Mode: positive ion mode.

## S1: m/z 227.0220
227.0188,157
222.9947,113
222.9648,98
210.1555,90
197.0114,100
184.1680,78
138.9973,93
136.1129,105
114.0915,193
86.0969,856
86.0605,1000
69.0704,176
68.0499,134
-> Losses from the precursor: CH2O to 197.0114. Fragments with one fitting formula: 69.0704 C5H9+, 68.0499 C4H6N+. RT 0.6 min.

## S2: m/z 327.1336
327.1326,43 "C18H19N2O4+ (precursor)"
303.3263,47
299.1398,78 "C17H19N2O3+"
268.9781,55
254.1175,75 "C16H16NO2+"
239.2706,39
221.0915,102 "C11H13N2O3+"
220.8287,124
193.0965,36
136.0756,1000 "C8H10NO+"
107.0495,412 "C7H7O+"
98.9844,44
52.9380,33
-> Tentatively O=C1NC(Cc2ccc(O)cc2)C(=O)NC1Cc1ccc(O)cc1 or a related isomer (C18H18N2O4, [M+H]+). Class: Carboxylic acids and derivatives. (p = 0.63). RT 0.7 min.
Structure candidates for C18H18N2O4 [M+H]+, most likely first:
- O=C1NC(Cc2ccc(O)cc2)C(=O)NC1Cc1ccc(O)cc1 0.63
- something else 0.37

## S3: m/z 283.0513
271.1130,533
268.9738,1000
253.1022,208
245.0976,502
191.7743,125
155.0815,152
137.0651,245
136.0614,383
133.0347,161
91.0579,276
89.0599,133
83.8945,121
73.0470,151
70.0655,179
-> Ion formula C10H16KN2O3S+; adduct and structure open. This ion alone may not settle the call. Some main peaks are unassigned, so the spectrum may be mixed. RT 0.3 min.

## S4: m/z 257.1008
257.1006,1000 "C11H14N4NaO2+ (precursor)"
231.0727,50
213.0616,33
167.0228,62
165.0481,44
155.0818,48 "C7H11N2O2+ from *C1N=C(O)C2CCCN2C1=O"
149.0121,273
140.0682,359 "C5H11NNaO2+"
131.0014,88
110.0713,44 "C5H8N3+ histidine immonium"
106.0736,34
86.0967,45 "C5H12N+"
70.0656,76 "C4H8N+ pyrrolinium (proline/pyrrolidine immonium)"
56.9655,73
-> Likely Cyclo(his-pro), O=C1C(Cc2cnc[nH]2)N=C(O)C2CCCN12 (C11H14N4O2, [M+Na]+). This ion alone may not settle the call. (p = 0.81). RT 0.3 min.

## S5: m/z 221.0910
221.0907,123 "C11H13N2O3+ (precursor)"
193.0967,66 "C10H13N2O2+"
175.0865,10
155.0816,13
149.0119,21
148.0754,32
147.0437,48 "C9H7O2+"
136.0756,285 "C8H10NO+"
119.0494,14
115.0503,160 "C4H7N2O2+"
107.0493,1000 "C7H7O+"
91.0578,158
82.0290,12
73.0473,91
-> [M+H]+ of C11H12N2O3; probably O=C1CNC(=O)C(Cc2ccc(O)cc2)N1 or a near isomer. Class: Carboxylic acids and derivatives. (p = 0.72). RT 0.3 min.
Structure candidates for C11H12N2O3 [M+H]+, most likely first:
- O=C1CNC(=O)C(Cc2ccc(O)cc2)N1 0.72
- 5-[(4-hydroxyphenyl)methyl]-1,3-diazinane-2,4-dione, O=C1NCC(Cc2ccc(O)cc2)C(=O)N1 0.03
- something else 0.25

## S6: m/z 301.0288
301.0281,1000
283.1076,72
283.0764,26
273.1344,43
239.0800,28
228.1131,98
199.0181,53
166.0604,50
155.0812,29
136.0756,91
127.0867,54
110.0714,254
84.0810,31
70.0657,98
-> Fragments with one fitting formula: 84.0810 C5H10N+. RT 0.3 min.

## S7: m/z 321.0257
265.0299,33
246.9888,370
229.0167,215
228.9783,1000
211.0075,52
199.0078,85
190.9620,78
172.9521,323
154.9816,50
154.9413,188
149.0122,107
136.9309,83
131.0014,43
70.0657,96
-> Likely inorganic or metal-containing ion. (p = 0.80). RT 0.3 min.

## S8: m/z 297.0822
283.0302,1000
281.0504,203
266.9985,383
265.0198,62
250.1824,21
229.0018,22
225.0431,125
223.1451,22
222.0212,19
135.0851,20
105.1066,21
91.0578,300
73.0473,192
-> Likely iron adduct ion: FeC10H25O4S+. (p = 0.68). RT 1.1 min.

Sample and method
Organism or sample type: Pseudomonas donghuensis
Instrument: Q Exactive HF
Strain: SVBP6
Genotype: wild type
Dataset: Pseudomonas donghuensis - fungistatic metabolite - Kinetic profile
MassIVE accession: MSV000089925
